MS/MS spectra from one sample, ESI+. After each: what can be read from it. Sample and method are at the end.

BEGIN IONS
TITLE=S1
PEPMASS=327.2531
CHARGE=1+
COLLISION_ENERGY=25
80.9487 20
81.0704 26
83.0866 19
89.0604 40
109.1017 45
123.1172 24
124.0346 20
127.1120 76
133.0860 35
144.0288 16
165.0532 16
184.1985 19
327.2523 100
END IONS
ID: Candidate ion formulas, none certain: C19H35O4+, score 0.86. If right, neutral C19H34O4, [M+H]+. Under C19H35O4+: fragment formulas: 127.1120 C8H15O+, 123.1172 C9H15+, 109.1017 C8H13+, 83.0866 C6H11+, 81.0704 C6H9+. It comes off at 19.8 min.

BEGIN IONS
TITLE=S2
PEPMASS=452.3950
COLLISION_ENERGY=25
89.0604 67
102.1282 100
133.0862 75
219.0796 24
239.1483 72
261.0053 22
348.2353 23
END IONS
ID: Best ion formula, uncertain: C24H54NO6+. Estimated probability 0.85. It comes off at 19.8 min.

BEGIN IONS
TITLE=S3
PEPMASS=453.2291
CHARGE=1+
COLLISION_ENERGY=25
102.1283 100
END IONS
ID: Low-mass fragments fit 102.1283 C6H16N+. It comes off at 19.8 min.

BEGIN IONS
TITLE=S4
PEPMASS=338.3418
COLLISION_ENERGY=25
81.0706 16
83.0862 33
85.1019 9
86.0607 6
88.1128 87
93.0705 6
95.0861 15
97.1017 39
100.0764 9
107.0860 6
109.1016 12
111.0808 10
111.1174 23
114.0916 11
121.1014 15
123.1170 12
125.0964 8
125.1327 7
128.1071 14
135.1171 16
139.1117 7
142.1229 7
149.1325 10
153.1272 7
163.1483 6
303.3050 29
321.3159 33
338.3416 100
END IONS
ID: Likely formula C22H43NO ([M+H]+, ion C22H44NO+). Likely class: Fatty Acyls. Estimated probability 0.94. It comes off at 19.8 min.
Fragment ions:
  338.3416 C22H44NO+ (precursor)
  321.3159 C22H41O+
  163.1483 C12H19+
  153.1272 C10H17O+
  149.1325 C11H17+
  142.1229 C8H16NO+
  139.1117 C9H15O+
  135.1171 C10H15+
  128.1071 C7H14NO+
  125.1327 C9H17+
  125.0964 C8H13O+
  123.1170 C9H15+
  121.1014 C9H13+
  114.0916 C6H12NO+
  111.1174 C8H15+
  111.0808 C7H11O+
  109.1016 C8H13+
  107.0860 C8H11+
  100.0764 C5H10NO+
  97.1017 C7H13+
  95.0861 C7H11+
  93.0705 C7H9+
  88.1128 C5H14N+
  86.0607 C4H8NO+
  85.1019 C6H13+
  83.0862 C6H11+
  81.0706 C6H9+

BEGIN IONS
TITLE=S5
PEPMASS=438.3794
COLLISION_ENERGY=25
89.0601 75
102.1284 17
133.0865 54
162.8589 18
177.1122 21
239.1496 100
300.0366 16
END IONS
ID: Likely formula C23H48O6 ([M+NH4]+, ion C23H52NO6+). Likely class: Organooxygen compounds. Estimated probability 0.87. It comes off at 19.8 min.
Fragment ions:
  239.1496 C10H23O6+
Ranked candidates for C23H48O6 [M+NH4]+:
  13% 2-[2-[2-[2-(2-tridecoxyethoxy)ethoxy]ethoxy]ethoxy]ethanol, CCCCCCCCCCCCCOCCOCCOCCOCCOCCO
  8% CCCCCCCCCCCC(C)OCCOCCOCCOCCOCCO (in silico)
  3% CCCCCCCC(CCCCC)OCCOCCOCCOCCOCCO
  76% other

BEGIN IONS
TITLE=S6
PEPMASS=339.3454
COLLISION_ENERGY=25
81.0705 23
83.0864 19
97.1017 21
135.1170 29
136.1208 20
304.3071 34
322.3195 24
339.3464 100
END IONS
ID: The ion is C22H44NO+. The selected precursor is its M+1 isotope peak. Estimated probability 0.98. It comes off at 19.8 min.

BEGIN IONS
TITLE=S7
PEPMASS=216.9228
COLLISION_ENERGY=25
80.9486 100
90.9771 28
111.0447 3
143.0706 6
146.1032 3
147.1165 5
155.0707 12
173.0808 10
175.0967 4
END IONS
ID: Reads as salt cluster ion (C2H2O4ClNa4+). Estimated probability 0.97. It comes off at 19.8 min.

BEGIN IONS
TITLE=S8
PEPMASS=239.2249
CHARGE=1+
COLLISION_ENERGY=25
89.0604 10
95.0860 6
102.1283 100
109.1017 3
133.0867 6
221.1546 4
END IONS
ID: Low-mass fragments fit 102.1283 C6H16N+. The spectrum may be mixed. It comes off at 19.9 min.

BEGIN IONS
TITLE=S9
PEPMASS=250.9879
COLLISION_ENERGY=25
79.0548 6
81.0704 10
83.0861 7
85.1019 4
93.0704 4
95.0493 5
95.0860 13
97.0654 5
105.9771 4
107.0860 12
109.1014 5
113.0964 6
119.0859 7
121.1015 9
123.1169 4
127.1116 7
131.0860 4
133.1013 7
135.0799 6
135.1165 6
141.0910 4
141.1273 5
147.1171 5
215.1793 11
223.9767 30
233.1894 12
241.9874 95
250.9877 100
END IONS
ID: Not annotated. The spectrum may be mixed. It comes off at 19.9 min.

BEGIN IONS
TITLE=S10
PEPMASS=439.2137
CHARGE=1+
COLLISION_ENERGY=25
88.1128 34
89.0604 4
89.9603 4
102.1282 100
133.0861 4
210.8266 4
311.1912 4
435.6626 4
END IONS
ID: Low-mass fragments fit 102.1282 C6H16N+, 88.1128 C5H14N+. It comes off at 19.9 min.

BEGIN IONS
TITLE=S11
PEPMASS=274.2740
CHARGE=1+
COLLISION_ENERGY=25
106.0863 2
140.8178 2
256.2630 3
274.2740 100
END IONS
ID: The ion is C16H36NO2+. It comes off at 19.9 min.

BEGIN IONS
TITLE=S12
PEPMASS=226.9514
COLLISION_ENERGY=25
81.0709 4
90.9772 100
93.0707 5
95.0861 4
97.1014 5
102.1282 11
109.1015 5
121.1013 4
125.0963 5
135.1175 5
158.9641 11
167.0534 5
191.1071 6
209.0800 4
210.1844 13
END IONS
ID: Reads as salt cluster ion (C3HO4F3Na3+). Estimated probability 0.97. It comes off at 19.9 min.

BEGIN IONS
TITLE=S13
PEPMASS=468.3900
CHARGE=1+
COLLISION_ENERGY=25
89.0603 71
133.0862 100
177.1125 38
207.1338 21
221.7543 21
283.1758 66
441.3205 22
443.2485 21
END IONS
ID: Likely formula C24H50O7 ([M+NH4]+, ion C24H54NO7+). Estimated probability 0.75. It comes off at 19.9 min.
Fragment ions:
  283.1758 C12H27O7+
Ranked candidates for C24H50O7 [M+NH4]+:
  14% Hexaethylene glycol monododecyl ether, CCCCCCCCCCCCOCCOCCOCCOCCOCCOCCO
  10% CCCCCCCCCCC(C)OCCOCCOCCOCCOCCOCCO (in silico)
  5% CC(C)CC(C)CC(CC(C)C)OCCOCCOCCOCCOCCOCCO
  71% other

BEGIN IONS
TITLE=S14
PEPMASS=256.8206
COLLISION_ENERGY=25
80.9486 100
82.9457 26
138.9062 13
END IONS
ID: Reads as inorganic or metal-containing ion. Estimated probability 0.80. It comes off at 19.9 min.

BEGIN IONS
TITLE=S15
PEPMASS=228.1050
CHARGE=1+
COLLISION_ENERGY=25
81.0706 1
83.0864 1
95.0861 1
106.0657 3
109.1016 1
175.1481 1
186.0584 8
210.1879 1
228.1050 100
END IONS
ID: Precursor loses C3H6 to 186.0584. Low-mass fragments fit 109.1016 C8H13+, 106.0657 C7H8N+, 95.0861 C7H11+, 83.0864 C6H11+, 81.0706 C6H9+. It comes off at 19.9 min.

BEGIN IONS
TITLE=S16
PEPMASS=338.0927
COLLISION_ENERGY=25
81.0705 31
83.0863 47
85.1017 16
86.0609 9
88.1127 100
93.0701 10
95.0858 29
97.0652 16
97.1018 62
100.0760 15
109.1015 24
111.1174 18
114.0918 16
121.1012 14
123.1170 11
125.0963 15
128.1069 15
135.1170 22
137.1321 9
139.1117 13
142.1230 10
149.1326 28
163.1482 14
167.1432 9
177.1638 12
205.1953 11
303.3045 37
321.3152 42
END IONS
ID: Low-mass fragments fit 142.1230 C8H16NO+, 135.1170 C10H15+, 125.0963 C8H13O+, 123.1170 C9H15+, 114.0918 C6H12NO+, 111.1174 C8H15+, 109.1015 C8H13+, 100.0760 C5H10NO+, 97.1018 C7H13+, 97.0652 C6H9O+, 95.0858 C7H11+, 93.0701 C7H9+, 88.1127 C5H14N+, 86.0609 C4H8NO+, 85.1017 C6H13+, 83.0863 C6H11+, 81.0705 C6H9+. The spectrum may be mixed. It comes off at 19.9 min.

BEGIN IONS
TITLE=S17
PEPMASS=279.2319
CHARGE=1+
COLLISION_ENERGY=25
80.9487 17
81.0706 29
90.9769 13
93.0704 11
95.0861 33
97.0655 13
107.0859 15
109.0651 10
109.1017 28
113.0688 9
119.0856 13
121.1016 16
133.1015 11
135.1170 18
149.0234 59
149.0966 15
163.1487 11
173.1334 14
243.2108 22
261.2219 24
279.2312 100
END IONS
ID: Precursor loses H2O to 261.2219, 2 H2O to 243.2108. Low-mass fragments fit 163.1487 C12H19+, 149.0966 C10H13O+, 135.1170 C10H15+, 133.1015 C10H13+, 121.1016 C9H13+, 119.0856 C9H11+, 109.1017 C8H13+, 109.0651 C7H9O+, 107.0859 C8H11+, 97.0655 C6H9O+, 95.0861 C7H11+, 93.0704 C7H9+, 81.0706 C6H9+. It comes off at 19.9 min.

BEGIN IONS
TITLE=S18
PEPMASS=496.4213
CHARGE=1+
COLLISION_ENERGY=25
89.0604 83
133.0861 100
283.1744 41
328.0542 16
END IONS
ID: Likely formula C26H54O7 ([M+NH4]+, ion C26H58NO7+). Likely class: Organooxygen compounds. Estimated probability 0.90. It comes off at 19.9 min.
Ranked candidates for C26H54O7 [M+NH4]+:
  30% 3,6,9,12,15,18-Hexaoxadotriacontan-1-ol, CCCCCCCCCCCCCCOCCOCCOCCOCCOCCOCCO
  7% CCCCCCCCCCCCC(C)OCCOCCOCCOCCOCCOCCO (in silico)
  63% other

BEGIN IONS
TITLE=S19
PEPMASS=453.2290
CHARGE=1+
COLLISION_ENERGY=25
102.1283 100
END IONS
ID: Low-mass fragments fit 102.1283 C6H16N+. Candidate ion formulas, none certain: C28H29N4O2+, score 0.31. It comes off at 19.9 min.

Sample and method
Species: Homo sapiens
MS platform: Thermo Q Exactive Orbitrap
Genotype: STBD1 knockdown (shSTBD1)
Strain: RCC4
Material: renal cancer cells
Extract: methanol-chloroform lipid extraction
Method: positive ion mode
Medium: DMEM with 10% fetal bovine serum
Data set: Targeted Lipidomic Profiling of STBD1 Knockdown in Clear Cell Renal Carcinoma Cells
